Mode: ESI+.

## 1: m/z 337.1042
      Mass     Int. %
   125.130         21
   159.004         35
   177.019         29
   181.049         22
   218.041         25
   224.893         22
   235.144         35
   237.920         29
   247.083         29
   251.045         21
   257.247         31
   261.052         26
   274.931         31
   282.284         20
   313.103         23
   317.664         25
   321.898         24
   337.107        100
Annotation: The ion is C18H18NaO5+. This ion alone may not settle the call. Much of the strong signal is not assigned to this ion. Elutes at 5.6 min.

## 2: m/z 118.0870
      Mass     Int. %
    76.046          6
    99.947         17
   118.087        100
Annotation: Best ion formula, uncertain: C5H12NO2+. This scan alone may not settle the call. Elutes at 5.6 min.

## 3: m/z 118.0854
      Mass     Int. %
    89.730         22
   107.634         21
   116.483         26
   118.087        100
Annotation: Best ion formula, uncertain: C5H12NO2+. This scan alone may not settle the call. Elutes at 5.7 min.

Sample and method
Study organism: Homo sapiens
Acquired on: maXis
Preparation in this study: Products extracted in 50:50 ethanol/water, dried, resuspended with internal standards (fluconazole, amitriptyline); UPLC C18 column, maXis Q-TOF, positive ESI, data-dependent MS/MS, m/z 80-2000.
This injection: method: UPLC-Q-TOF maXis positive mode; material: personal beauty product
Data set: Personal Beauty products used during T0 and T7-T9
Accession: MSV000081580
